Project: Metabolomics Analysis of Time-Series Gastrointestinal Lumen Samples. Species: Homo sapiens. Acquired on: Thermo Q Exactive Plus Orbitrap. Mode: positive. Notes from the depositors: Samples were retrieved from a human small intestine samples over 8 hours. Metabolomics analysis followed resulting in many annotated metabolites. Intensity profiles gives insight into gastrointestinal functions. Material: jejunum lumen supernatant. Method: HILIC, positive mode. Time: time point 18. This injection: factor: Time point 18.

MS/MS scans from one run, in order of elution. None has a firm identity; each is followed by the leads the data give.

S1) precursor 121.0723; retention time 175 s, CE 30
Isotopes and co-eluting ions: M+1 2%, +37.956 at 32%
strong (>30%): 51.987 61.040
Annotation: Composition C2H9N4O2+; not identified further. This scan alone may not settle the call.

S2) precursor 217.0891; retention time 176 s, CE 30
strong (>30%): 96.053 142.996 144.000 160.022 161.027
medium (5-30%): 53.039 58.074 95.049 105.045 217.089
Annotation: Likely magnesium adduct ion: MgC4H16N3O4Na+.

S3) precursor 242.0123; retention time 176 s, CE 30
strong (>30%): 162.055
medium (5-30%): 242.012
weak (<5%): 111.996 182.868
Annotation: Ion formula probably C9H8NO5S+.
Annotated peaks: 242.012 precursor | 162.055 C9H8NO2+ (loss of SO3)

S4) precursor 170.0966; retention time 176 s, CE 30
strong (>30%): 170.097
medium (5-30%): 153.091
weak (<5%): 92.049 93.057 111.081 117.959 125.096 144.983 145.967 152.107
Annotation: Composition C12H12N+; not identified further.

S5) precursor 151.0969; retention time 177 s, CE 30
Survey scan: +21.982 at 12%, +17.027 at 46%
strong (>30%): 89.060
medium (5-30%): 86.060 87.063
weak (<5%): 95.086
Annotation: C6H15O4+; most likely C6H14O4 as [M+H]+. No structure assigned.
Annotated peaks: 89.060 C4H9O2+ (loss of C2H6O2)
Ranked candidates for C6H14O4 [M+H]+: Triethylene glycol, OCCOCCOCCO (0.35) | not listed (0.65)

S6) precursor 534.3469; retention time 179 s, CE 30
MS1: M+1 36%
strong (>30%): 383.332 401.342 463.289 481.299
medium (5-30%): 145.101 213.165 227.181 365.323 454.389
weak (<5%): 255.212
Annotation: C27H52NO7S+; most likely C27H48O7S as [M+NH4]+. No structure assigned.

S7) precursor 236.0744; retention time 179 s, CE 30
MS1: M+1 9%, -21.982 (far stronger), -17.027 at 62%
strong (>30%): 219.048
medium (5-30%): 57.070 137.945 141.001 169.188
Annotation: [M+NH4]+ of C12H10O2S, probably Diphenylsulfone, O=S(=O)(c1ccccc1)c1ccccc1. Class: Benzene and substituted derivatives. This scan alone may not settle the call.
Annotated peaks: 219.048 C12H11O2S+ (loss of NH3) | 141.001 C6H5O2S+ (*S(=O)(=O)c1ccccc1) | 57.070 C4H9+
Ranked candidates for C12H10O2S [M+NH4]+: Diphenylsulfone, O=S(=O)(c1ccccc1)c1ccccc1 (0.89) | not listed (0.11)

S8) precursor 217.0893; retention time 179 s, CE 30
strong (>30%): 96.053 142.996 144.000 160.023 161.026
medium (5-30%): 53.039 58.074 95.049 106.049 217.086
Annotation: Likely magnesium adduct ion: MgC4H16N3O4Na+.

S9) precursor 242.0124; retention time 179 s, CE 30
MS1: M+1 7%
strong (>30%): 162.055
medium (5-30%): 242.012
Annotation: Ion formula probably C9H8NO5S+. This scan alone may not settle the call.
Annotated peaks: 242.012 precursor | 162.055 C9H8NO2+ (loss of SO3)

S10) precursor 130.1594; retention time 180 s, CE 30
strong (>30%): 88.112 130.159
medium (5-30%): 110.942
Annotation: Composition C8H20N+; not identified further. This scan alone may not settle the call.
Annotated peaks: 130.159 precursor | 88.112 C5H14N+ (loss of C3H6)

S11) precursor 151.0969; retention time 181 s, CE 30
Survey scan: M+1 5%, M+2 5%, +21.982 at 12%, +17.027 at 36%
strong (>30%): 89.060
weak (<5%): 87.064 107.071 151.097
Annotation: C6H15O4+; most likely C6H14O4 as [M+H]+. No structure assigned.
Annotated peaks: 151.097 precursor | 89.060 C4H9O2+ (loss of C2H6O2)
Ranked candidates for C6H14O4 [M+H]+: Triethylene glycol, OCCOCCOCCO (0.39) | not listed (0.61)

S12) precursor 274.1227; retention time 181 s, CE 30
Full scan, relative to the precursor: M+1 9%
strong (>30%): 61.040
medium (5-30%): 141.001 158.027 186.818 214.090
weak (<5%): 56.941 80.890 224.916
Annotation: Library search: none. Formula candidates: C11H20N3O3S+, score 0.90. The first would be C11H19N3O3S as [M+H]+. Assuming C11H20N3O3S+: main product ions: 214.090 C10H16NO2S+, 158.027 C6H8NO2S+, 141.001 C6H5O2S+.

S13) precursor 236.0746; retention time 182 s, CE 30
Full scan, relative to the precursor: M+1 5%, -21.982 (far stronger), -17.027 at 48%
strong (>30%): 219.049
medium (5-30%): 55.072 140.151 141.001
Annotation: Ion formula probably C12H14NO2S+.
Annotated peaks: 219.049 C12H11O2S+ (loss of NH3) | 141.001 C6H5O2S+ (loss of C6H9N)

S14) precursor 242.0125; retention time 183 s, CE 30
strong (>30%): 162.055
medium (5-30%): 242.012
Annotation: Ion formula probably C9H8NO5S+. This scan alone may not settle the call.
Annotated peaks: 242.012 precursor | 162.055 C9H8NO2+ (loss of SO3)

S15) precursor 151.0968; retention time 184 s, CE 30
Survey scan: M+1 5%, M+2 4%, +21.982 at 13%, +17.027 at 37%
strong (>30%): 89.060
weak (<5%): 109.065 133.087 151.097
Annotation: C6H15O4+; most likely C6H14O4 as [M+H]+. No structure assigned.
Annotated peaks: 151.097 precursor | 89.060 C4H9O2+ (loss of C2H6O2)
Ranked candidates for C6H14O4 [M+H]+: Triethylene glycol, OCCOCCOCCO (0.38) | not listed (0.62)

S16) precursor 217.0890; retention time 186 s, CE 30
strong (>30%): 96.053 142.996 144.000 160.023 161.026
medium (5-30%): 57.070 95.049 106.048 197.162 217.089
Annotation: Likely magnesium adduct ion: MgC4H16N3O4Na+.

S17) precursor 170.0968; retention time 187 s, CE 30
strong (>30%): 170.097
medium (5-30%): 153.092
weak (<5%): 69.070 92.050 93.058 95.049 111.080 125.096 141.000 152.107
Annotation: Composition C12H12N+; not identified further.

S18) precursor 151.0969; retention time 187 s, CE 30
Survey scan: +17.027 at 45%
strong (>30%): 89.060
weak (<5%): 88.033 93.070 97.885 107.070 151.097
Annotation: C6H15O4+; most likely C6H14O4 as [M+H]+. No structure assigned.
Annotated peaks: 151.097 precursor | 89.060 C4H9O2+ (loss of C2H6O2)
Ranked candidates for C6H14O4 [M+H]+: Triethylene glycol, OCCOCCOCCO (0.39) | not listed (0.61)

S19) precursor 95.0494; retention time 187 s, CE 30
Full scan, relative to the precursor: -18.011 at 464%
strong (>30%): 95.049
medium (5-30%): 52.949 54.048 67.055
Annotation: Ion formula probably C6H7O+.

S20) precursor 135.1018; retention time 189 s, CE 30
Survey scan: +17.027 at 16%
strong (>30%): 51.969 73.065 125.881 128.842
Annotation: C6H15O3+; most likely C6H14O3 as [M+H]+. No structure assigned. Some main peaks are unassigned, so the spectrum may be mixed.

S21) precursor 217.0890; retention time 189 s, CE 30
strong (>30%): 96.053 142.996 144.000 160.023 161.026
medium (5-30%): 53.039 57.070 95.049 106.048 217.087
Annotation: Likely magnesium adduct ion: MgC4H16N3O4Na+.

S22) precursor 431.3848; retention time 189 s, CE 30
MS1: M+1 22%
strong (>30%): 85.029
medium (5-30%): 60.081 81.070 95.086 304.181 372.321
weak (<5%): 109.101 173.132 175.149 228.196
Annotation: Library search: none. Formula candidates: C24H51N2O4+, score 0.51. Assuming C24H51N2O4+: main product ions: 228.196 C13H26NO2+, 175.149 C13H19+, 173.132 C13H17+, 109.101 C8H13+, 95.086 C7H11+, 85.029 C4H5O2+, 81.070 C6H9+, 60.081 C3H10N+.

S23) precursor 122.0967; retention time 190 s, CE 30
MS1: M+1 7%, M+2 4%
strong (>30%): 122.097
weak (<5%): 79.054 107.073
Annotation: C8H12N+; most likely C8H11N as [M+H]+. No structure assigned. This scan alone may not settle the call.
Annotated peaks: 122.097 precursor | 107.073 C7H9N+• | 79.054 C6H7+ (loss of C2H5N)
Ranked candidates for C8H11N [M+H]+: 2,4,6-Trimethylpyridine, Cc1cc(C)nc(C)c1 (0.37) | 2,6-Xylidine, Cc1cccc(C)c1N (0.06) | not listed (0.57)

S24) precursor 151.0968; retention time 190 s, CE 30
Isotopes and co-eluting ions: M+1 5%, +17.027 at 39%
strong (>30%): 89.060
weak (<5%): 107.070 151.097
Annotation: Tentatively Triethylene glycol, OCCOCCOCCO or a related isomer (C6H14O4, [M+H]+). Class: Organooxygen compounds.
Annotated peaks: 151.097 precursor | 89.060 C4H9O2+ (loss of C2H6O2)
Ranked candidates for C6H14O4 [M+H]+: Triethylene glycol, OCCOCCOCCO (0.46) | not listed (0.54)

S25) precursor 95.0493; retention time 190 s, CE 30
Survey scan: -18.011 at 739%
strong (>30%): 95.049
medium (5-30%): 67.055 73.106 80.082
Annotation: Ion formula probably C6H7O+.

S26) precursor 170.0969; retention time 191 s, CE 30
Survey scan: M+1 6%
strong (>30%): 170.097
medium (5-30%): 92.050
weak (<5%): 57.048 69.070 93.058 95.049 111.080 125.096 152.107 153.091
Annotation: Composition C12H12N+; not identified further.

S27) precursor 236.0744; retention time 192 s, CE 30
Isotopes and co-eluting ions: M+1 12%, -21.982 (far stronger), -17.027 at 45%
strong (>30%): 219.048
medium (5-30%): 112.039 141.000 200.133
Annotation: Ion formula probably C12H14NO2S+.
Annotated peaks: 219.048 C12H11O2S+ (loss of NH3) | 141.000 C6H5O2S+ (loss of C6H9N) | 112.039 C5H6NO2+

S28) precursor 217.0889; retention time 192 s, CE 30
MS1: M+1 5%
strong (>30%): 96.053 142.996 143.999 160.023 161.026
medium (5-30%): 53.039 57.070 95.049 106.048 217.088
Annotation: Likely magnesium adduct ion: MgC4H16N3O4Na+.

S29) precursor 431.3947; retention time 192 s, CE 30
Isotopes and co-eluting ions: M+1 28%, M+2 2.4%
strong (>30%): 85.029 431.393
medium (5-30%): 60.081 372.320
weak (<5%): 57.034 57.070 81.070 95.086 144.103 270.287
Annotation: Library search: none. No formula scored well. Low-mass fragments fit 85.029 C4H5O2+, 60.081 C3H10N+. Often a marker: 85.029 (the acylcarnitine marker); isomers are possible.

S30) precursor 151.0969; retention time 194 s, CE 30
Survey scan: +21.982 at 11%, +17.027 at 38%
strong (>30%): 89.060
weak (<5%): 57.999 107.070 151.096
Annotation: C6H15O4+; most likely C6H14O4 as [M+H]+. No structure assigned.
Annotated peaks: 151.096 precursor | 89.060 C4H9O2+ (loss of C2H6O2)
Ranked candidates for C6H14O4 [M+H]+: Triethylene glycol, OCCOCCOCCO (0.39) | not listed (0.61)

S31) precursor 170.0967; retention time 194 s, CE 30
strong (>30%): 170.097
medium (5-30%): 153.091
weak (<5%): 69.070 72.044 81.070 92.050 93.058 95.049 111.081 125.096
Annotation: Composition C12H12N+; not identified further.

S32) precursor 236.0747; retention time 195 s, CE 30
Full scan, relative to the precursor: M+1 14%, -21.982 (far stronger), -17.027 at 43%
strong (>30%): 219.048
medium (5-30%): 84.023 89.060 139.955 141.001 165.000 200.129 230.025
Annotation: Ion formula probably C12H14NO2S+.
Annotated peaks: 219.048 C12H11O2S+ (loss of NH3) | 165.000 C8H5O2S+ (loss of C4H9N) | 141.001 C6H5O2S+ (loss of C6H9N)

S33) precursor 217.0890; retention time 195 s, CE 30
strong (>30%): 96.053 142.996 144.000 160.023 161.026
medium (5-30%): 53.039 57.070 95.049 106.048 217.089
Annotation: Likely magnesium adduct ion: MgC4H16N3O4Na+.

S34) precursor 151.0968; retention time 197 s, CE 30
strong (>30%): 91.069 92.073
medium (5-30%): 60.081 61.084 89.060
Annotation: Composition C6H15O4+; not identified further. Some main peaks are unassigned, so the spectrum may be mixed. The spectrum may be mixed.
